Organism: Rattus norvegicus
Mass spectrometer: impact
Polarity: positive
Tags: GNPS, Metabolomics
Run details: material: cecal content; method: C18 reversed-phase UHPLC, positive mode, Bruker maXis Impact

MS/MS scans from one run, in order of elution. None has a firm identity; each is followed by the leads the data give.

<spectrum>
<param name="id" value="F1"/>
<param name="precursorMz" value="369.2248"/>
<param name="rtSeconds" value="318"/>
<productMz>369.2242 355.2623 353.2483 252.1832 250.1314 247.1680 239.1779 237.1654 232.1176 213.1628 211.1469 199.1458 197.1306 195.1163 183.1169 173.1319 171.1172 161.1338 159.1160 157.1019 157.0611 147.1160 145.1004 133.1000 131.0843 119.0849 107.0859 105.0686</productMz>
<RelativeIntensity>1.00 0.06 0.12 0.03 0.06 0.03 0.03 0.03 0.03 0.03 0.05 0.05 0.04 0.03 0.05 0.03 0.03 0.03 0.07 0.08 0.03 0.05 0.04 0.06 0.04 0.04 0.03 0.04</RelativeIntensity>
<ion>"C18H34NaO6+ (precursor)" "" "" "" "" "C16H23O2+" "" "" "" "C16H21+" "C16H19+" "" "C15H17+" "C15H15+" "C14H15+" "C13H17+" "" "" "C12H15+" "" "" "C11H15+" "C11H13+" "C10H13+" "C10H11+" "C9H11+" "C8H11+" "C8H9+"</ion>
</spectrum>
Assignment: Ion C18H34NaO6+, likely [M+Na]+ of C18H34O6; structure open. Another ion of the same compound would help confirm this. (p = 0.82)

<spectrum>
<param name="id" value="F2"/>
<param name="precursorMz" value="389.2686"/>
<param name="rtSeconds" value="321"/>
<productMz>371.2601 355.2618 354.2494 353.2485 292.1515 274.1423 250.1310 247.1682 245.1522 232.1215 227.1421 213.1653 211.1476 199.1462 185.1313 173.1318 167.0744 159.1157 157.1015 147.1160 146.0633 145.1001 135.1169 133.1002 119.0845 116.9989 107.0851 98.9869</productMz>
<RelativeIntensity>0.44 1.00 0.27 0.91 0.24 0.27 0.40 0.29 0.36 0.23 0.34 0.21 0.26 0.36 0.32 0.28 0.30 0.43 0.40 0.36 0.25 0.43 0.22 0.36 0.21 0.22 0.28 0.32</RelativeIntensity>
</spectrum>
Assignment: The ion is C24H37O4+.

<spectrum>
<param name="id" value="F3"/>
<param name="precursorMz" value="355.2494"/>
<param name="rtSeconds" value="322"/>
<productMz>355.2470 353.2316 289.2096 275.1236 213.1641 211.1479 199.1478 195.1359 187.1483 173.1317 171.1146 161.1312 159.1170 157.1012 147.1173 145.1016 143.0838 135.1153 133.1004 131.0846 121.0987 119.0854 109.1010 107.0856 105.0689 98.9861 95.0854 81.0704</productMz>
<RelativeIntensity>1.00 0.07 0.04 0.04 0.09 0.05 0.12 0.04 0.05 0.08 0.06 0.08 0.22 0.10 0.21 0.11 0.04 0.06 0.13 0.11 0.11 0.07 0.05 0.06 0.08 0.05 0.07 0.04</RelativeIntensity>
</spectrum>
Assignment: The ion is C20H35O5+. This scan alone may not settle the call.

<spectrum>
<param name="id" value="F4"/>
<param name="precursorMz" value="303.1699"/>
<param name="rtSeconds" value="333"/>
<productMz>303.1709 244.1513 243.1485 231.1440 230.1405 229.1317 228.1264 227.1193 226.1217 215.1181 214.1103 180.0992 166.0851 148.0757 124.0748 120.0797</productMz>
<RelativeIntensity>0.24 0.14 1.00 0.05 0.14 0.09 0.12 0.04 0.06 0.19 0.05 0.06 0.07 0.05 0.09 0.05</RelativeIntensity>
<ion>"C17H23N2O3+ (precursor)" "" "C15H19N2O+ (C2H4O2 lost)" "" "C14H18N2O+•" "C14H17N2O+ (C3H6O2 lost)" "" "" "C15H16NO+ (C2H7NO2 lost)" "C13H15N2O+ (C4H8O2 lost)" "" "" "C9H12NO2+" "C9H10NO+" "C7H10NO+" ""</ion>
</spectrum>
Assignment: Tentatively CCC1=C(C)C(=O)NC1=Cc1[nH]c(C)c(CCC(=O)O)c1C or a related isomer (C17H22N2O3, [M+H]+). Class: Tetrapyrroles and derivatives. (p = 0.51).
Structure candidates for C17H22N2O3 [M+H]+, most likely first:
  CCC1=C(C)C(=O)NC1=Cc1[nH]c(C)c(CCC(=O)O)c1C: 0.20
  CCC1=C(CC)C(=Cc2[nH]cc(CCC(=O)O)c2C)NC1=O: 0.04
  CCC1=C(C)C(=O)NC1=Cc1cc(C)c(CCCC(=O)O)[nH]1: 0.03
  not listed: 0.73

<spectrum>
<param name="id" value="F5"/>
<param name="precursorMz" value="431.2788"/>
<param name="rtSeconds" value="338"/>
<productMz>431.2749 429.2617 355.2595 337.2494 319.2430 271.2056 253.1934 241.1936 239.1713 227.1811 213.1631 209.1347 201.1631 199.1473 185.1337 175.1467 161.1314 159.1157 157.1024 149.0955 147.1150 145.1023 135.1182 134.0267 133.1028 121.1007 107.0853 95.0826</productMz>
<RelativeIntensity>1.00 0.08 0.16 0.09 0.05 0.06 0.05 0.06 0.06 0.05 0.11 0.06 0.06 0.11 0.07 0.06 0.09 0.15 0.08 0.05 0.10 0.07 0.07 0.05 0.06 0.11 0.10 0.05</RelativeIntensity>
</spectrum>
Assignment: Tentative composition C26H39O5+.

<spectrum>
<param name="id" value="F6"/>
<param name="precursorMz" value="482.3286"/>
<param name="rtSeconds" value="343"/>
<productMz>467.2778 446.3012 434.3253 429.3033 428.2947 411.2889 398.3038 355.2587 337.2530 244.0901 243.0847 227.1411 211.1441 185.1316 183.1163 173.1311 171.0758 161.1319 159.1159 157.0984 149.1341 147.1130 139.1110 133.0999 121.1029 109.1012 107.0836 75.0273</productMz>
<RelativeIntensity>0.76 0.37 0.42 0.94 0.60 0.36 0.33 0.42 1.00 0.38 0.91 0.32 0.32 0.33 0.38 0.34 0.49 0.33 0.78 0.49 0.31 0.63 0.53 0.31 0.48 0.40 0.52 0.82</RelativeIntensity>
<ion>"" "" "C26H44NO4+ (CH4S lost)" "C24H45O4S+ (C3H3N lost)" "C27H42NOS+ (3 H2O lost)" "C24H43O3S+ (C3H5NO lost)" "C26H40NO2+ (CH8O2S lost)" "" "" "" "" "C16H19O+" "" "C14H17+" "C14H15+" "C13H17+" "" "C12H17+" "C12H15+" "" "" "" "C9H15O+" "C10H13+" "" "C8H13+" "" ""</ion>
</spectrum>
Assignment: Ion C27H48NO4S+, likely [M+H]+ of C27H47NO4S; structure open. Class: Steroids and steroid derivatives. This scan alone may not settle the call. (p = 0.89).
Structure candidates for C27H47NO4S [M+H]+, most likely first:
  CSCCNC(=O)CCC(C)C1CCC2C3C(O)C(O)C4CC(O)CCC4(C)C3CCC12C: 0.45
  CSCCNC(=O)CCC(C)C1CCC2C3C(O)CC4CC(O)CCC4(C)C3CC(O)C12C: 0.10
  CSCCNC1CCC2(C)C(C1)CC(O)C1C2CC(O)C2(C)C(C(C)CCC(=O)O)CCC12: 0.04
  not listed: 0.41

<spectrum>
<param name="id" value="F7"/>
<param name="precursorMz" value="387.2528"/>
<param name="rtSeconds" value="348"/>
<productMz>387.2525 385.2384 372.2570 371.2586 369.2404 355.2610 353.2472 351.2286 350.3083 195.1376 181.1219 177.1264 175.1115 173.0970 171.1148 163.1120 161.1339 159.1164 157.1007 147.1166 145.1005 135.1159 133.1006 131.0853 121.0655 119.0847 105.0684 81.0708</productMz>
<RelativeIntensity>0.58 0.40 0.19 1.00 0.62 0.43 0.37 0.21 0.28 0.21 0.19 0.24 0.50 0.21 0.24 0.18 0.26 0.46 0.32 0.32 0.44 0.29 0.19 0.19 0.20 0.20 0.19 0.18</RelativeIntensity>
<ion>"C24H35O4+ (precursor)" "" "" "" "C24H33O3+ (H2O lost)" "" "" "C24H31O2+ (2 H2O lost)" "" "C12H19O2+" "C11H17O2+" "C12H17O+" "C12H15O+" "" "" "C11H15O+" "" "C12H15+" "C12H13+" "C11H15+" "C11H13+" "C10H15+" "C10H13+" "C10H11+" "" "C9H11+" "" ""</ion>
</spectrum>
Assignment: The ion is C24H35O4+. (p = 0.99)

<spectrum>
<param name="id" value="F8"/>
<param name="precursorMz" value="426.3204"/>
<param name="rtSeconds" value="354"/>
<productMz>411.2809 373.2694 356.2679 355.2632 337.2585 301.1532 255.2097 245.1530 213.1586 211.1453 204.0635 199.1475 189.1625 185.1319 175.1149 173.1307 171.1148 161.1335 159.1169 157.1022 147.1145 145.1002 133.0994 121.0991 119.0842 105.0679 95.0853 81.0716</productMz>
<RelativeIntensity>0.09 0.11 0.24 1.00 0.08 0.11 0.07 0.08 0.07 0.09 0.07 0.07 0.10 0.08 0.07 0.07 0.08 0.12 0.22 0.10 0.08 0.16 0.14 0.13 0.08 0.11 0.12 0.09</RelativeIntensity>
<ion>"" "" "" "C24H35O2+ (H9NO3 lost)" "" "" "" "" "" "" "" "C15H19+" "C14H21+" "C14H17+" "" "" "" "" "C12H15+" "" "" "C11H13+" "" "" "C9H11+" "" "C7H11+" ""</ion>
</spectrum>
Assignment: Tentatively cholic acid, CC(CCC(=O)O)C1CCC2C3C(O)CC4CC(O)CCC4(C)C3CC(O)C12C or a related isomer (C24H40O5, [M+NH4]+). Class: Steroids and steroid derivatives. (p = 0.66).
Structure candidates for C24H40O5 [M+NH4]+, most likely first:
  1beta,3alpha,7alpha-Trihydroxy-5beta-cholan-24-oic Acid, CC(CCC(=O)O)C1CCC2C3C(O)CC4CC(O)CC(O)C4(C)C3CCC12C: 0.10
  cholic acid, CC(CCC(=O)O)C1CCC2C3C(O)CC4CC(O)CCC4(C)C3CC(O)C12C: 0.04
  CC(CCC(=O)O)C1CCC2C3C(O)CC4CC(O)CCC4(C)C3C(O)CC12C: 0.04
  avicholic acid, CC(CCC(=O)O)C1C(O)CC2C3C(O)CC4CC(O)CCC4(C)C3CCC21C: 0.04
  not listed: 0.78

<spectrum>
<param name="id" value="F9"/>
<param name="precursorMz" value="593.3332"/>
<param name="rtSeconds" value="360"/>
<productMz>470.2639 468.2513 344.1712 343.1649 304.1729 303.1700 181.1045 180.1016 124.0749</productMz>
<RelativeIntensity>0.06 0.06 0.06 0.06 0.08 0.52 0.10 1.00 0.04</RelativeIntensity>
<ion>"C26H36N3O5+" "C31H34NO3+" "" "C19H23N2O4+" "" "C17H23N2O3+" "" "C10H14NO2+" "C7H10NO+"</ion>
</spectrum>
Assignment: Tentatively Urobilinogen, CCC1=C(C)C(Cc2[nH]c(Cc3[nH]c(CC4NC(=O)C(C)=C4CC)c(C)c3CCC(=O)O)c(CCC(=O)O)c2C)NC1=O (C33H44N4O6, [M+H]+). Class: Tetrapyrroles and derivatives. (p = 0.65).
Structure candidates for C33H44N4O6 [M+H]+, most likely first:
  Urobilinogen, CCC1=C(C)C(Cc2[nH]c(Cc3[nH]c(CC4NC(=O)C(C)=C4CC)c(C)c3CCC(=O)O)c(CCC(=O)O)c2C)NC1=O: 0.65
  CCC1=C(C)C(Cc2[nH]c(Cc3[nH]c(CC4NC(=O)C(CC)=C4C)c(C)c3CCC(=O)O)c(CCC(=O)O)c2C)NC1=O: 0.06
  not listed: 0.29

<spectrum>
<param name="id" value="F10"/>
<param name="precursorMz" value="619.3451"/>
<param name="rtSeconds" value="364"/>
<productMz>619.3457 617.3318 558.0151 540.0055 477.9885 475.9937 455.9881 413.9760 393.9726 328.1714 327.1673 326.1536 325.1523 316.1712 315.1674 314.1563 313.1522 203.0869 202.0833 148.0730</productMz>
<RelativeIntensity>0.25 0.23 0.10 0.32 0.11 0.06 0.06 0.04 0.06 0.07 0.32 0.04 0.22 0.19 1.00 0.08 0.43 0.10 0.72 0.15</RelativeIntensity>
<ion>"C33H48N4NaO6+ (precursor)" "" "" "" "" "" "" "" "" "" "" "" "" "" "" "" "" "" "C10H13NNaO2+" "C7H11NNaO+"</ion>
</spectrum>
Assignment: Likely Stercobilinogen, CCC1C(=O)NC(Cc2[nH]c(Cc3[nH]c(CC4NC(=O)C(C)C4CC)c(C)c3CCC(=O)O)c(CCC(=O)O)c2C)C1C (C33H48N4O6, [M+Na]+). (p = 0.70).
Structure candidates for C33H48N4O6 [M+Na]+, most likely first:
  Stercobilinogen, CCC1C(=O)NC(Cc2[nH]c(Cc3[nH]c(CC4NC(=O)C(C)C4CC)c(C)c3CCC(=O)O)c(CCC(=O)O)c2C)C1C: 0.70
  not listed: 0.30

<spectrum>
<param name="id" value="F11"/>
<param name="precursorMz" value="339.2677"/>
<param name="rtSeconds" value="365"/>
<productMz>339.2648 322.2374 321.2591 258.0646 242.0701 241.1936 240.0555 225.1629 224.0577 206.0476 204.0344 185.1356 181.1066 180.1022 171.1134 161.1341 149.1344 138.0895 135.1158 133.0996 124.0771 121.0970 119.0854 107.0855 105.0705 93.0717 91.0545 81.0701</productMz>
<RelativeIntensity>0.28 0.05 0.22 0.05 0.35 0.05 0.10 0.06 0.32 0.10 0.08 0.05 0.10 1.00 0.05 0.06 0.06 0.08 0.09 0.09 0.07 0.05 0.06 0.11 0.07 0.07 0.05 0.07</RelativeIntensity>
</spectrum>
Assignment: Tentative composition C24H35O+. May be an in-source fragment. Some main peaks are unassigned, so the spectrum may be mixed.

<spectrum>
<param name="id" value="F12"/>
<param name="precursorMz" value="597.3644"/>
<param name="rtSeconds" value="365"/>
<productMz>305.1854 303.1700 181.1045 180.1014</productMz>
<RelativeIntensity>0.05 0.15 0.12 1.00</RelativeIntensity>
<ion>"C17H25N2O3+" "C17H23N2O3+" "" "C10H14NO2+"</ion>
</spectrum>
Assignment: Likely Stercobilinogen, CCC1C(=O)NC(Cc2[nH]c(Cc3[nH]c(CC4NC(=O)C(C)C4CC)c(C)c3CCC(=O)O)c(CCC(=O)O)c2C)C1C (C33H48N4O6, [M+H]+). Class: Tetrapyrroles and derivatives. (p = 0.70).
Structure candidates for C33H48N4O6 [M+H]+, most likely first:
  Stercobilinogen, CCC1C(=O)NC(Cc2[nH]c(Cc3[nH]c(CC4NC(=O)C(C)C4CC)c(C)c3CCC(=O)O)c(CCC(=O)O)c2C)C1C: 0.70
  not listed: 0.30

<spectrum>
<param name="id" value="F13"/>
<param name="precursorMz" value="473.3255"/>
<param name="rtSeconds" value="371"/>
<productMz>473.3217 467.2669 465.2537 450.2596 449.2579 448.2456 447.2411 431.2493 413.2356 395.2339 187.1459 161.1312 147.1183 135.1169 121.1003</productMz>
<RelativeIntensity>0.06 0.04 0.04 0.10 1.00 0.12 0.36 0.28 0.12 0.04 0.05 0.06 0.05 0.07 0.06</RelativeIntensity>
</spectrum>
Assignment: The ion is C29H45O5+. This scan alone may not settle the call. Some main peaks are unassigned, so the spectrum may be mixed.

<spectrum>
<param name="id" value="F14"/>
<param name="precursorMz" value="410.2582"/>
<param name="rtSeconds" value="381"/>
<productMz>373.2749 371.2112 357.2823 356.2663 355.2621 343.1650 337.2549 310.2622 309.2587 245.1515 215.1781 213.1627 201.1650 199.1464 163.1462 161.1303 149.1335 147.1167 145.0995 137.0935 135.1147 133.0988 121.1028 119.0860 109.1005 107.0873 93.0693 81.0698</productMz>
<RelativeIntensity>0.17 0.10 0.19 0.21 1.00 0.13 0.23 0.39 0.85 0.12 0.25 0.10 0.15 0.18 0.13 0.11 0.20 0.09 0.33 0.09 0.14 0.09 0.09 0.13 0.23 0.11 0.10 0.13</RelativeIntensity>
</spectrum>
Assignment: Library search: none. No confident formula. Low-mass fragments fit 147.1167 C11H15+, 109.1005 C8H13+, 93.0693 C7H9+, 81.0698 C6H9+.

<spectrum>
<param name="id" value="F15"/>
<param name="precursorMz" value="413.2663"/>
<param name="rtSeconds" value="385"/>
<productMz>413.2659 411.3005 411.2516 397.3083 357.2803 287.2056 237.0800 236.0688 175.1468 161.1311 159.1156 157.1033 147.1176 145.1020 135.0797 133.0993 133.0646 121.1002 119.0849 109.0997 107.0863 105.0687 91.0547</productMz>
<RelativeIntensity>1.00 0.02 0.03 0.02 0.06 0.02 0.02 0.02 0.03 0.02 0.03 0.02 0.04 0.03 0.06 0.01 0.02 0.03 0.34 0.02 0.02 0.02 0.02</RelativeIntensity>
<ion>"C24H38NaO4+ (precursor)" "" "" "" "" "" "" "" "C13H19+" "C12H17+" "C12H15+" "" "" "" "C9H11O+" "" "C9H9O+" "C9H13+" "C9H11+" "" "" "C8H9+" "C7H7+"</ion>
</spectrum>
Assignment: Ion C24H38NaO4+, likely [M+Na]+ of C24H38O4; structure open. (p = 0.79).
Structure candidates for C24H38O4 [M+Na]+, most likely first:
  Apocholic acid, CC(CCC(=O)O)C1CCC2=C3CCC4CC(O)CCC4(C)C3CC(O)C21C: 0.36
  3alpha,7beta-Dihydroxy-5beta-chol-22-en-24-oic Acid, CC(C=CC(=O)O)C1CCC2C3C(O)CC4CC(O)CCC4(C)C3CCC12C: 0.07
  CC(C=CC(=O)O)C1CCC2C3CC(O)C4CC(O)CCC4(C)C3CCC12C (in silico): 0.04
  not listed: 0.53

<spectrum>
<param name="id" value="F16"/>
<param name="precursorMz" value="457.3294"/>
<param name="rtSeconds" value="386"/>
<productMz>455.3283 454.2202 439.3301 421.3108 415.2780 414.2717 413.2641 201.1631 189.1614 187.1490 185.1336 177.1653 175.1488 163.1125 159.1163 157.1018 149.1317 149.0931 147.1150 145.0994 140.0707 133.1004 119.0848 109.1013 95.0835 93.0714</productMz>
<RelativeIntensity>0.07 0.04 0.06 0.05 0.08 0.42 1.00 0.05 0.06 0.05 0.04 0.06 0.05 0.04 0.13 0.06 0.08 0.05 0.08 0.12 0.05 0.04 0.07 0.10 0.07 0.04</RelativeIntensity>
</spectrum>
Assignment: Tentative composition C29H45O4+. This scan alone may not settle the call. Some main peaks are unassigned, so the spectrum may be mixed.

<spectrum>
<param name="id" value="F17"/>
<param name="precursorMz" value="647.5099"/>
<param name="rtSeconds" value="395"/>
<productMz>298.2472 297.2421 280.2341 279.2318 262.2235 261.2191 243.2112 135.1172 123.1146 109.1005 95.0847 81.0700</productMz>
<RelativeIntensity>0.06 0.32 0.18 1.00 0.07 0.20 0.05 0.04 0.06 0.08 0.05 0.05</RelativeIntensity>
<ion>"" "C18H33O3+" "" "C18H31O2+" "" "C18H29O+" "" "C10H15+" "" "C8H13+" "C7H11+" "C6H9+"</ion>
</spectrum>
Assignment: Tentative composition C36H71O9+. (p = 0.57)

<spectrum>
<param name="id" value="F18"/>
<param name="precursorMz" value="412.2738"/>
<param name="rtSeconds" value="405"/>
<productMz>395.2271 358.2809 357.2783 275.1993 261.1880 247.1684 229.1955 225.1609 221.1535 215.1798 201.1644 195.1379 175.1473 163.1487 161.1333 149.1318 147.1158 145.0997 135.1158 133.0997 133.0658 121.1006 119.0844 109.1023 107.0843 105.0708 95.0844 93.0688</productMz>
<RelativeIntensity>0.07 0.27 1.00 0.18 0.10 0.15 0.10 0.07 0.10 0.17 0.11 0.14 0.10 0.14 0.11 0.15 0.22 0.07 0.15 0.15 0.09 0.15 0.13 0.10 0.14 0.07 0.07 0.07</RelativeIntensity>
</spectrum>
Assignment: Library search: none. No confident formula. Low-mass fragments fit 149.1318 C11H17+, 147.1158 C11H15+, 145.0997 C11H13+, 135.1158 C10H15+, 133.0997 C10H13+, 121.1006 C9H13+, 119.0844 C9H11+, 107.0843 C8H11+, 95.0844 C7H11+, 93.0688 C7H9+.

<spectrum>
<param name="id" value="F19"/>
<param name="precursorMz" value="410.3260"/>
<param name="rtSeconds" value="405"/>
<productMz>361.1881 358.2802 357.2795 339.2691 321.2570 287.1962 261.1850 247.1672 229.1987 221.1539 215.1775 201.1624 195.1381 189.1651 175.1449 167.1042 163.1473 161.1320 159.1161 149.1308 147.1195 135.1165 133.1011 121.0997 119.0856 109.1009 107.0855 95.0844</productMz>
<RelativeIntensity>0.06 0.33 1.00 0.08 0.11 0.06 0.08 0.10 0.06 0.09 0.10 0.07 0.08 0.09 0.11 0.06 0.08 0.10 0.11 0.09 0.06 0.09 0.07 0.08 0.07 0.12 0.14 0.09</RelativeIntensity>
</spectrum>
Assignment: The ion is C24H44NO4+.
